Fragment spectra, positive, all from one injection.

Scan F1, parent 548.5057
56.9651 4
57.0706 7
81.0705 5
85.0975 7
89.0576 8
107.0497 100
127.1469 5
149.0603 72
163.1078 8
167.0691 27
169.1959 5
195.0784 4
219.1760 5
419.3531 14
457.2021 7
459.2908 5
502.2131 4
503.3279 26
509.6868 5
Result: Likely Irganox 1076, CCCCCCCCCCCCCCCCCCOC(=O)CCc1cc(C(C)(C)C)c(O)c(C(C)(C)C)c1 or a close isomer (C35H62O3, [M+NH4]+). A better scan would help confirm this. RT = 1068 s.
Ranked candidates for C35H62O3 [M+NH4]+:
- Irganox 1076, CCCCCCCCCCCCCCCCCCOC(=O)CCc1cc(C(C)(C)C)c(O)c(C(C)(C)C)c1: 0.78
- other: 0.22
Peak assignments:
- 57.0706 C4H9+
- 81.0705 C6H9+
- 107.0497 C7H7O+
- 149.0603 C9H9O2+
- 169.1959 C12H25+
- 419.3531 C27H47O3+ (C8H19N lost)

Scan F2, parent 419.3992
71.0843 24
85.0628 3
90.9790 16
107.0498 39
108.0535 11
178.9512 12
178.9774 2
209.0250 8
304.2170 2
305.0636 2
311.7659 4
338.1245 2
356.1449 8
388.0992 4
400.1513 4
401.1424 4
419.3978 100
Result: Best ion formula, uncertain: C25H52N2NaO+. This ion alone may not settle the call. RT = 1062 s

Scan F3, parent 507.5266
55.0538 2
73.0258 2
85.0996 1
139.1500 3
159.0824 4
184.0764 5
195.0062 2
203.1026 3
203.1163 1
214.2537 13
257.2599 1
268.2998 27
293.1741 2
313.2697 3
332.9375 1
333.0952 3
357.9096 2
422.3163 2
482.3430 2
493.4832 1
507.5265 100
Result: Ranked ion formulas (unconfirmed): C33H67N2O+ (39% of fragment height). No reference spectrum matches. RT = 1046 s

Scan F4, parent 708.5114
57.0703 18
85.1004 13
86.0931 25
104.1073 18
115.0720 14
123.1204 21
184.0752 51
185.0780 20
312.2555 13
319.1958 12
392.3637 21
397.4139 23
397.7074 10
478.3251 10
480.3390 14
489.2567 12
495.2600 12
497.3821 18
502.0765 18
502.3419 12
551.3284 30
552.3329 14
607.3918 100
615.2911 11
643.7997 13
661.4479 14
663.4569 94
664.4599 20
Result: No formula scored well. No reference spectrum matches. RT = 1070 s

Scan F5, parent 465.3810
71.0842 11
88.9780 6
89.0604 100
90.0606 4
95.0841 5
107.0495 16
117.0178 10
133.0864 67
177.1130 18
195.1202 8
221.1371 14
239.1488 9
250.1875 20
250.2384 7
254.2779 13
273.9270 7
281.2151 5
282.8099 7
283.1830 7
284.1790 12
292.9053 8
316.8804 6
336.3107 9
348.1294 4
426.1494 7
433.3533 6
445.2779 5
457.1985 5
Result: C25H53O7+; most likely C25H52O7 as [M+H]+. No structure assigned. RT = 1067 s.
Ranked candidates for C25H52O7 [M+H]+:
- CCCCCCCCCCCCCOCCOCCOCCOCCOCCOCCO: 0.21
- other: 0.79
Peak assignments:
- 107.0495 C7H7O+
- 117.0178 C4H5O4+
- 239.1488 C10H23O6+
- 433.3533 C24H49O6+ (CH4O lost)

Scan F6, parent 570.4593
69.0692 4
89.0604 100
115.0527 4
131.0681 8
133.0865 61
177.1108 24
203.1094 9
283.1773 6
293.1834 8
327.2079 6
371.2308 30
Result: Best ion formula, uncertain: C29H64NO9+. The call may need more than this one scan. RT = 1062 s.
Ranked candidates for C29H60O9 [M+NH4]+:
- CCCCCCCCCCCCCOCCOCCOCCOCCOCCOCCOCCOCCO: 0.15
- other: 0.85
Peak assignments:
- 69.0692 C5H9+
- 89.0604 C4H9O2+
- 133.0865 C6H13O3+

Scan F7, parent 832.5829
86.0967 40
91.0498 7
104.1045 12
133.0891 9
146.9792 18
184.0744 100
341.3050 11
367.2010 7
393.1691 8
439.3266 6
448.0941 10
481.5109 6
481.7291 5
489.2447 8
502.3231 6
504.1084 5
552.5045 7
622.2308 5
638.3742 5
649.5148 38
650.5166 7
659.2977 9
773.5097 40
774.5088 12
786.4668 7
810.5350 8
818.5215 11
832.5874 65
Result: Neutral losses: C3H9N to 773.5097. No formula scored well. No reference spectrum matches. RT = 1071 s

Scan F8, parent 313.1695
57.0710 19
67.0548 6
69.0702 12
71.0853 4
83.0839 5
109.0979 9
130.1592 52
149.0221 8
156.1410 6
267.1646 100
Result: No formula scored well. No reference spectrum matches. RT = 1063 s

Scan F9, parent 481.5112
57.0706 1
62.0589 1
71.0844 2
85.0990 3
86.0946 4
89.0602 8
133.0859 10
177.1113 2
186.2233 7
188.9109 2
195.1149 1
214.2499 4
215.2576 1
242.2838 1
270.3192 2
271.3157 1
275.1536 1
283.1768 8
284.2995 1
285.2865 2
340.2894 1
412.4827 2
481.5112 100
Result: No formula scored well. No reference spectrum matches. RT = 1065 s

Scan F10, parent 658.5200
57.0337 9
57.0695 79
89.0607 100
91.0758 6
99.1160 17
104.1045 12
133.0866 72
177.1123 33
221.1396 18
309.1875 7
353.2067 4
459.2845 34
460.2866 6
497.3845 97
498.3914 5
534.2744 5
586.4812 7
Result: No formula scored well. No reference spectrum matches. RT = 1062 s

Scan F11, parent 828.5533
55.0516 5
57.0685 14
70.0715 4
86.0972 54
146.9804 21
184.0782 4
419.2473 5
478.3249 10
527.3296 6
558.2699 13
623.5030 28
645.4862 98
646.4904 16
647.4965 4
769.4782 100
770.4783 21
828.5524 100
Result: C46H80NNaO8P+; most likely C46H80NO8P as [M+Na]+. No structure assigned. RT = 1055 s.
Peak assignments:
- 86.0972 C5H12N+
- 478.3249 C22H50NNaO6P+
- 527.3296 C32H48O4P+
- 558.2699 C29H44NaO7P+•
- 769.4782 C43H71NaO8P+ (C3H9N lost)
- 828.5524 C46H80NNaO8P+ (precursor)

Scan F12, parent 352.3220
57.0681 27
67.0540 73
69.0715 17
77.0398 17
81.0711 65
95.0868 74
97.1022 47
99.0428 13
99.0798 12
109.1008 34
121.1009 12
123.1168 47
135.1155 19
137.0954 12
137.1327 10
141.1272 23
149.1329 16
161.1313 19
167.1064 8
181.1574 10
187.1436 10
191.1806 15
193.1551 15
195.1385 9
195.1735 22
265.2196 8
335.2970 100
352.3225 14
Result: Best ion formula, uncertain: C22H42NO2+. A better scan would help confirm this. RT = 1053 s

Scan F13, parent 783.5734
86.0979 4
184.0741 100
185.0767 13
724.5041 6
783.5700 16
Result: Best ion formula, uncertain: C42H82NNaO8P+. What was isolated is the M+1 isotope of that ion. RT = 1051 s

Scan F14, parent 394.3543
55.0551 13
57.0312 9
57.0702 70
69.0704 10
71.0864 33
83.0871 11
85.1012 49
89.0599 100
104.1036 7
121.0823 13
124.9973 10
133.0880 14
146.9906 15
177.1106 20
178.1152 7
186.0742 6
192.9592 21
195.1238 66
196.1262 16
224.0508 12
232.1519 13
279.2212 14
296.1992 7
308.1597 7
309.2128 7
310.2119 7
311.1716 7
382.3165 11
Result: C21H48NO5+; most likely C21H44O5 as [M+NH4]+. No structure assigned. RT = 1069 s.
Ranked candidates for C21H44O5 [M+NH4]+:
- 2-[2-[2-(2-tridecoxyethoxy)ethoxy]ethoxy]ethanol, CCCCCCCCCCCCCOCCOCCOCCOCCO: 0.38
- 2-[2-[2-(2-tridecan-6-yloxyethoxy)ethoxy]ethoxy]ethanol, CCCCCCCC(CCCCC)OCCOCCOCCOCCO: 0.08
- 2-[2-[2-(2-tridecan-7-yloxyethoxy)ethoxy]ethoxy]ethanol, CCCCCCC(CCCCCC)OCCOCCOCCOCCO: 0.05
- 2-[2-[2-(2-tridecan-5-yloxyethoxy)ethoxy]ethoxy]ethanol, CCCCCCCCC(CCCC)OCCOCCOCCOCCO: 0.05
- other: 0.44
Peak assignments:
- 55.0551 C4H7+
- 57.0702 C4H9+
- 69.0704 C5H9+
- 71.0864 C5H11+
- 85.1012 C6H13+
- 195.1238 C8H19O5+ (C13H29N lost)

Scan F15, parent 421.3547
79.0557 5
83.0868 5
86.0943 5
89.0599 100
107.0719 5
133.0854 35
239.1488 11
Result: C23H49O6+; most likely C23H48O6 as [M+H]+. No structure assigned. A better scan would help confirm this. RT = 1066 s.
Peak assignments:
- 239.1488 C10H23O6+ (C13H26 lost)

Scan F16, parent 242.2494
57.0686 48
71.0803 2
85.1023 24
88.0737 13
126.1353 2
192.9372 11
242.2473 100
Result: Best ion formula, uncertain: C15H32NO+. RT = 1066 s

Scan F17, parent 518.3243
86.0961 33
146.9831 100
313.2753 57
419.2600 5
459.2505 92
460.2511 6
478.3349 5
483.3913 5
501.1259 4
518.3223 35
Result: Composition C24H50NNaO7P+; not identified further. RT = 1042 s.
Peak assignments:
- 86.0961 C5H12N+
- 313.2753 C19H37O3+
- 459.2505 C21H41NaO7P+ (C3H9N lost)
- 518.3223 C24H50NNaO7P+ (precursor)

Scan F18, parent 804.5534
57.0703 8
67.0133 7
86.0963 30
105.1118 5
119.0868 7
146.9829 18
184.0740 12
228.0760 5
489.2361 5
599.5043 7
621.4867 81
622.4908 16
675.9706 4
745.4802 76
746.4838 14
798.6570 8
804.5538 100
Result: Composition C44H80NNaO8P+; not identified further. Likely class: Glycerophospholipids. RT = 1050 s.
Peak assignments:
- 57.0703 C4H9+
- 86.0963 C5H12N+
- 146.9829 C2H5NaO4P+
- 228.0760 C8H16NNaO3P+
- 489.2361 C25H39NaO6P+
- 745.4802 C41H71NaO8P+ (C3H9N lost)
- 804.5538 C44H80NNaO8P+ (precursor)

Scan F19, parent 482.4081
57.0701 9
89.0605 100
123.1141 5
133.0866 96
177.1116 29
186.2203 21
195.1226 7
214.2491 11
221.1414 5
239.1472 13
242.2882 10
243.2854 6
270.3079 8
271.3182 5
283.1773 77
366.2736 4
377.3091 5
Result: C25H56NO7+; most likely C25H52O7 as [M+NH4]+. No structure assigned. Likely class: Organooxygen compounds. A better scan would help confirm this. RT = 1066 s.
Ranked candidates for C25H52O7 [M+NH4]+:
- CCCCCCCCCCCCCOCCOCCOCCOCCOCCOCCO: 0.22
- CCCCCCCCCCCC(C)OCCOCCOCCOCCOCCOCCO (in silico): 0.06
- other: 0.72
Peak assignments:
- 57.0701 C4H9+
- 195.1226 C8H19O5+

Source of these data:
Organism or sample type: Mus musculus
Instrument: 6545 Q-TOF LC/MS
Preparation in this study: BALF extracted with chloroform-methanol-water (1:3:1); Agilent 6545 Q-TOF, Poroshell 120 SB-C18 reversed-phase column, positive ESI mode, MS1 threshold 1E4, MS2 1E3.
Run details: extract: chloroform-methanol-water (1:3:1); latitude and longitude as deposited: 40.00 N, 83.02 W; health: ARDS; treatment: ARDS, sham treatment; material: bronchoalveolar lavage fluid
Data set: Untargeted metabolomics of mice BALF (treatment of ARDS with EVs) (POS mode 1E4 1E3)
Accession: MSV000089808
